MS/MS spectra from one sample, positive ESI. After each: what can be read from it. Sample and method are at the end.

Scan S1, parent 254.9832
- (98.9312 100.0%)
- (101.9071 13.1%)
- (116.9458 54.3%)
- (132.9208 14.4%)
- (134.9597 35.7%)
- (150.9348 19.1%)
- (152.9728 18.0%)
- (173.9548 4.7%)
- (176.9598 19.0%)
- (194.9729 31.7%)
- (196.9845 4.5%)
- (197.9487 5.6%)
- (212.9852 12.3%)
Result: Reads as inorganic or metal-containing ion. (p = 0.80). Retention 1 s.

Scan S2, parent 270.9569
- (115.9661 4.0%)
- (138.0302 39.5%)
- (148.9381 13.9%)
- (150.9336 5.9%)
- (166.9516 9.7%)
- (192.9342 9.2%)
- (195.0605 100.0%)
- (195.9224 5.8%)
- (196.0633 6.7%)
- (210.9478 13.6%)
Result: Reads as inorganic or metal-containing ion. (p = 0.80). Retention 2 s.

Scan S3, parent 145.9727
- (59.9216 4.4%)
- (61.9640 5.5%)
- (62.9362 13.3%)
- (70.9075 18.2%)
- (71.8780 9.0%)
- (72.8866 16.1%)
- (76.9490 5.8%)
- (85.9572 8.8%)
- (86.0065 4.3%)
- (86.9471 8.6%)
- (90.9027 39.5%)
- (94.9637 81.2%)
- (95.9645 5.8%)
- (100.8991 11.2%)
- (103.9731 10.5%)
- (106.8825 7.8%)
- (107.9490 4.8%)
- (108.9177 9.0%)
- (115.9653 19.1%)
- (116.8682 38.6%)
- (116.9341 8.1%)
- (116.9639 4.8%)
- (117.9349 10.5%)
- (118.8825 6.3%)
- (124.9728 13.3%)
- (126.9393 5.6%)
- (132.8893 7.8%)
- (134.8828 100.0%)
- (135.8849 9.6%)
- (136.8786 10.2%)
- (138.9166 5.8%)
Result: Reads as inorganic or metal-containing ion. (p = 0.80). Retention 3 s.

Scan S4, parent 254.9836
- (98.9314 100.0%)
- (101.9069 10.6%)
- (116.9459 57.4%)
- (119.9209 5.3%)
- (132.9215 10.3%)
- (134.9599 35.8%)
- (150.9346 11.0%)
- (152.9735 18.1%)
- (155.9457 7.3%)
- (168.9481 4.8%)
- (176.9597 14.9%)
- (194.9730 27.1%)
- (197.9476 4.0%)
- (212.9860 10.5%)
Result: Reads as inorganic or metal-containing ion. (p = 0.80). Retention 3 s.

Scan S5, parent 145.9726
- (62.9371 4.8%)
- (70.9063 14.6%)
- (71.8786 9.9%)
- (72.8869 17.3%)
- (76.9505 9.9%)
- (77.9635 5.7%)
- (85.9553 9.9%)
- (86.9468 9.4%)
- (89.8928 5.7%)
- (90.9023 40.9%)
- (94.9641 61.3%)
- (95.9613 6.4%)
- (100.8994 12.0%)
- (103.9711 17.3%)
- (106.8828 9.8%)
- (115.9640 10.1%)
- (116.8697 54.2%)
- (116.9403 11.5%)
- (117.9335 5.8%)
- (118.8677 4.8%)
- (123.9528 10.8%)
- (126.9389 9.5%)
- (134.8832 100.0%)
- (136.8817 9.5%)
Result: Reads as inorganic or metal-containing ion. (p = 0.80). Retention 5 s.

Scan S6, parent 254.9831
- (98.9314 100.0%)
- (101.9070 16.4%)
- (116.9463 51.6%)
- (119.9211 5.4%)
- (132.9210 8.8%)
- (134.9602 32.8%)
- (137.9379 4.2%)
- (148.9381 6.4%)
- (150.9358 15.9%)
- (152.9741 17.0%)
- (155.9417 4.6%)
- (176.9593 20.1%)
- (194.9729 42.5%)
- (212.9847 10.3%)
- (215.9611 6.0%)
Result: Reads as inorganic or metal-containing ion. (p = 0.80). Retention 5 s.

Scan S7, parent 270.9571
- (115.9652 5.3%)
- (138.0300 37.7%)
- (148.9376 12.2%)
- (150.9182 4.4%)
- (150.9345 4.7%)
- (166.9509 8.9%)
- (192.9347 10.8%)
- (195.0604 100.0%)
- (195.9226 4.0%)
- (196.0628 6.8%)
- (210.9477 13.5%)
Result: Reads as inorganic or metal-containing ion. (p = 0.80). Retention 6 s.

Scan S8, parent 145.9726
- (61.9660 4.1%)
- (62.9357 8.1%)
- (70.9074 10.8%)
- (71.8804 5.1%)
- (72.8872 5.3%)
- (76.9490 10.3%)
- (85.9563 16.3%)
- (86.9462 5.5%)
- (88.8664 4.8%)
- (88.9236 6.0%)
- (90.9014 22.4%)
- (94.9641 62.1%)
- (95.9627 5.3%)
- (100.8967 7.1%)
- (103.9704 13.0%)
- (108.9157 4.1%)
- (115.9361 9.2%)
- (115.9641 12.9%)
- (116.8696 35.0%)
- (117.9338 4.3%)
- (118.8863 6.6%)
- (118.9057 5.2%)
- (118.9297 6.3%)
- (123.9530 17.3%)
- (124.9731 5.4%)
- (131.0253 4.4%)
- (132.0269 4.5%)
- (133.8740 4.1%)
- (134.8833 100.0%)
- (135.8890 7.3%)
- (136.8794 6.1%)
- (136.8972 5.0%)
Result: Reads as inorganic or metal-containing ion. (p = 0.80). Retention 7 s.

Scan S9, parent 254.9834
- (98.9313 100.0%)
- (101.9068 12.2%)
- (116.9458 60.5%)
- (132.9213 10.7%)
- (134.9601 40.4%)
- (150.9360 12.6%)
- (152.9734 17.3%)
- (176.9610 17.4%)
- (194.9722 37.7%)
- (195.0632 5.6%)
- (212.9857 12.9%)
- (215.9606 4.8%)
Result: Reads as inorganic or metal-containing ion. (p = 0.80). Retention 7 s.

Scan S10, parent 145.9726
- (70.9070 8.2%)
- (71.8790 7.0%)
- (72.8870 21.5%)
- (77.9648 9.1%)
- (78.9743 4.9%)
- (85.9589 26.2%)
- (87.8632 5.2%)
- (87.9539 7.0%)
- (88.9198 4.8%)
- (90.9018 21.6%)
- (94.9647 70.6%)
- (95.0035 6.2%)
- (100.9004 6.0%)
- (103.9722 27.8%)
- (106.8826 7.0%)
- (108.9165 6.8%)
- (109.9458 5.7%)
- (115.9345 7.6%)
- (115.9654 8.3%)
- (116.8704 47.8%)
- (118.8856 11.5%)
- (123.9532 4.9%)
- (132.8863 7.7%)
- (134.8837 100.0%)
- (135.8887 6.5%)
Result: Reads as inorganic or metal-containing ion. (p = 0.80). Retention 8 s.

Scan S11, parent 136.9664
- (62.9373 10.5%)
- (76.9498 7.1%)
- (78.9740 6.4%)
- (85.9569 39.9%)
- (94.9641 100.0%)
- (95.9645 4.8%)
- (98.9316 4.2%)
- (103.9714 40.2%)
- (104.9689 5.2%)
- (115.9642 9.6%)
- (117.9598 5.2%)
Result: Reads as inorganic or metal-containing ion. (p = 0.80). Retention 11 s.

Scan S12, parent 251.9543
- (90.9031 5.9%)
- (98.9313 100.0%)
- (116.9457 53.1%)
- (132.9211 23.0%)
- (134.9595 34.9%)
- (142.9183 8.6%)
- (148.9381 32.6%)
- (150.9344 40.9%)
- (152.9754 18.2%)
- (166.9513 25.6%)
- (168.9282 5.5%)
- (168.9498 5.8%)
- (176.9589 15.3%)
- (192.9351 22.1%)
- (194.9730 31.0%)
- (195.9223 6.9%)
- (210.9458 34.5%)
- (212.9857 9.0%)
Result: Reads as inorganic or metal-containing ion. (p = 0.80). Retention 11 s.

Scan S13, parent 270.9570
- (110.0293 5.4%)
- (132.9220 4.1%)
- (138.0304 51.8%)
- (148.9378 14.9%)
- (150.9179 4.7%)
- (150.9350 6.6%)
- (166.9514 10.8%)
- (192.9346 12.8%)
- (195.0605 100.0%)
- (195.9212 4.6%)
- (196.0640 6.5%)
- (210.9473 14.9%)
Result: Reads as inorganic or metal-containing ion. (p = 0.80). Retention 12 s.

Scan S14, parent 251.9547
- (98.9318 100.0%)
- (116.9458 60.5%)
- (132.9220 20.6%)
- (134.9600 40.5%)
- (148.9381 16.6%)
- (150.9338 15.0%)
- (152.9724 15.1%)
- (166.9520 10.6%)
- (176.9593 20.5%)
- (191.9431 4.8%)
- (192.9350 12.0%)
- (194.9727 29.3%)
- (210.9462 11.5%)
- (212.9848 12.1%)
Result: Reads as inorganic or metal-containing ion. (p = 0.80). Retention 13 s.

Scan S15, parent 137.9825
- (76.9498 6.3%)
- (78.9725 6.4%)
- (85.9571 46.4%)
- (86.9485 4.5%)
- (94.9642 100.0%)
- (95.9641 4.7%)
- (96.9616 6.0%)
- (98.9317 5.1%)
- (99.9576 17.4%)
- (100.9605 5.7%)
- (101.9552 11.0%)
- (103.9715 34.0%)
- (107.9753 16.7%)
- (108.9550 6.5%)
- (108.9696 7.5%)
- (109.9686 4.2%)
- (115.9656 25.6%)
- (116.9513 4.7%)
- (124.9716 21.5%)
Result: Reads as inorganic or metal-containing ion. (p = 0.80). Retention 14 s.

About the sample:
MS platform: impact HD
Run details: run type: pooled QC
Title: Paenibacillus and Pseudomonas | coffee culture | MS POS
Tags: Coffee, Microbial culture
Accession: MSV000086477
